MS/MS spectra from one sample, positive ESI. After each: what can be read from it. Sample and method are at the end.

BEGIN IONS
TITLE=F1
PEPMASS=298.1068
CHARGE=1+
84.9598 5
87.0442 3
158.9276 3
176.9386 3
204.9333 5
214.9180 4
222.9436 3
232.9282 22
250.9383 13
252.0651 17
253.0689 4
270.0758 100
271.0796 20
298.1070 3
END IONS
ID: C17H16NO4+; most likely C17H15NO4 as [M+H]+. No structure assigned. RT 3.4 min.
Peaks: 252.0651: C15H10NO3+ (C2H6O lost) | 270.0758: C15H12NO4+ (C2H4 lost) | 298.1070: C17H16NO4+ (precursor)

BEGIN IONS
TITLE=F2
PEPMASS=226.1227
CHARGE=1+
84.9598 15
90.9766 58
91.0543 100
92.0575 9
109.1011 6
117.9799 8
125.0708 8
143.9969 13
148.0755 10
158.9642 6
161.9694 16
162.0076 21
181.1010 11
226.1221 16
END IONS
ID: Tentative composition C15H16NO+. RT 3.4 min.

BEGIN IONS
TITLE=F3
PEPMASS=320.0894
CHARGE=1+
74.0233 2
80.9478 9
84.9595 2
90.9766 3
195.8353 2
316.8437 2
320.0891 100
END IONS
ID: Tentative composition C17H15NNaO4+. This ion alone may not settle the call. RT 3.4 min.

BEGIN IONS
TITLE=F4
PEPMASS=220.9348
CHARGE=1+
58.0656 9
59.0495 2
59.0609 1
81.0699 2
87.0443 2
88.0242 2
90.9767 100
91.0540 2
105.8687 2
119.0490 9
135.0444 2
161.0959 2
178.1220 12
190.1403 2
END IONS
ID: Reads as inorganic or metal-containing ion. This scan alone may not settle the call. RT 3.4 min.

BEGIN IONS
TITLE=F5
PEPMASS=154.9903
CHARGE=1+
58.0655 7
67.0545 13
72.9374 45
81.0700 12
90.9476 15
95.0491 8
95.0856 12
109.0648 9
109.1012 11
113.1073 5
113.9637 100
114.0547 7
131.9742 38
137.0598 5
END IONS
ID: Reads as iron adduct ion (FeC4H7N2O+). RT 3.5 min.

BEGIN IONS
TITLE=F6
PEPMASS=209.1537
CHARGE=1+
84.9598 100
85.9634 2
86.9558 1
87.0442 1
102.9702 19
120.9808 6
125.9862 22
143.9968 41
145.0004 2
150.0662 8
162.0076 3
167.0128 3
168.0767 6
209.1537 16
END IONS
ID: Tentative composition C13H21O2+. The call may need more than this one scan. Much of the strong signal is not assigned to this ion. RT 3.5 min.

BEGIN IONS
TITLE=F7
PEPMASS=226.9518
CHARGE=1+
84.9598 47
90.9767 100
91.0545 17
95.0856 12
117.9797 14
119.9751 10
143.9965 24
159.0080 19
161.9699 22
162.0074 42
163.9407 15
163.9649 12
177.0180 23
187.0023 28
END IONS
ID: Reads as salt cluster ion (C3HO4F3Na3+). RT 3.5 min.

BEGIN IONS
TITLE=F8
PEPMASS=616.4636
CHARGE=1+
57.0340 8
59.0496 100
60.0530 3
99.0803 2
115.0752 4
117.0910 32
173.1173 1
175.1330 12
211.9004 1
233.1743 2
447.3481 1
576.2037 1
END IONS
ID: Likely PPG (10), CC(O)COC(C)COC(C)COC(C)COC(C)COC(C)COC(C)COC(C)COC(C)COC(C)CO (C30H62O11, [M+NH4]+). Likely class: Organooxygen compounds. RT 3.5 min.
Peaks: 57.0340: C3H5O+ | 59.0496: C3H7O+ | 117.0910: C6H13O2+ | 175.1330: C9H19O3+
Chance of each structure for C30H62O11 [M+NH4]+: PPG (10), CC(O)COC(C)COC(C)COC(C)COC(C)COC(C)COC(C)COC(C)COC(C)COC(C)CO: 81% | CC(O)COC(C)COC(C)COC(C)COC(C)COCC(C)OCC(C)OCC(C)OCC(C)OCC(C)O: 6% | other: 13%

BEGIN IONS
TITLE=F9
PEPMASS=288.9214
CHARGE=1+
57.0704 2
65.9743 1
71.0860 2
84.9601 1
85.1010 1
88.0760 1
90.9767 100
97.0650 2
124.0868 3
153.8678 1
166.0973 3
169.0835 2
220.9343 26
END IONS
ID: Reads as inorganic or metal-containing ion. RT 3.5 min.

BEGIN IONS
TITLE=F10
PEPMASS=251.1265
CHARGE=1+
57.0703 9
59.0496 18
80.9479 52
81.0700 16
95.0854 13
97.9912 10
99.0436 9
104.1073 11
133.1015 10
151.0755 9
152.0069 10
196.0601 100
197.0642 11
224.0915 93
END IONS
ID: Tentative composition C12H20NaO4+. This ion alone may not settle the call. Much of the strong signal is not assigned to this ion. RT 3.5 min.

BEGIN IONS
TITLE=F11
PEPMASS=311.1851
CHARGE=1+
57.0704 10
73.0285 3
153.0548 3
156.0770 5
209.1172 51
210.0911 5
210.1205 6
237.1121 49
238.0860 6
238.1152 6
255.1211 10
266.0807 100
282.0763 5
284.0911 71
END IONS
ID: Tentative composition C17H27O5+. This scan alone may not settle the call. Much of the strong signal is not assigned to this ion. RT 3.5 min.

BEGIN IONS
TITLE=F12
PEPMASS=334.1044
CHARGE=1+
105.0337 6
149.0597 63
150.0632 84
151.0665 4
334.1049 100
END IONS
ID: Ion formula C18H17NNaO4+; adduct and structure open. This ion alone may not settle the call. RT 3.5 min.

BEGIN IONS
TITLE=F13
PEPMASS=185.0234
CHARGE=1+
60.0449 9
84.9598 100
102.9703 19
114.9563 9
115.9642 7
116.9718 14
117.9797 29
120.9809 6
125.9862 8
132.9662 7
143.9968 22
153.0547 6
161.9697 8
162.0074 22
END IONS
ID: Reads as inorganic or metal-containing ion. RT 3.5 min.

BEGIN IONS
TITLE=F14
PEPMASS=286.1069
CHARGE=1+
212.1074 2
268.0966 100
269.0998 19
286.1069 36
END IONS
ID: Likely Coumarin 343, O=C(O)c1cc2cc3c4c(c2oc1=O)CCCN4CCC3 (C16H15NO4, [M+H]+). Likely class: Coumarins and derivatives. RT 3.6 min.
Peaks: 268.0966: C16H14NO3+ (H2O lost) | 286.1069: C16H16NO4+ (precursor)
Chance of each structure for C16H15NO4 [M+H]+: Coumarin 343, O=C(O)c1cc2cc3c4c(c2oc1=O)CCCN4CCC3: 82% | other: 18%

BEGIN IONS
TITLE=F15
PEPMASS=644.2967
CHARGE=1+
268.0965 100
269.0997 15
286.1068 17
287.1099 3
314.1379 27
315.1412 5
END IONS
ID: Likely Coumarin 314, CCOC(=O)c1cc2cc3c4c(c2oc1=O)CCCN4CCC3 (C18H19NO4, [2M+NH4]+). Likely class: Coumarins and derivatives. This ion alone may not settle the call. RT 3.6 min.
Peaks: 268.0965: C16H14NO3+ | 286.1068: C16H16NO4+ | 314.1379: C18H20NO4+

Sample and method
Source: Homo sapiens
MS platform: Q Exactive
Study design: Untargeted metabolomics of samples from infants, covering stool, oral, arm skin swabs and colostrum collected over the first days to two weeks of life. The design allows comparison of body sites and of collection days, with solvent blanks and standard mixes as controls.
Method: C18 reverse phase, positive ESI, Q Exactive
Extract: ethanol-water (9:1)
Repository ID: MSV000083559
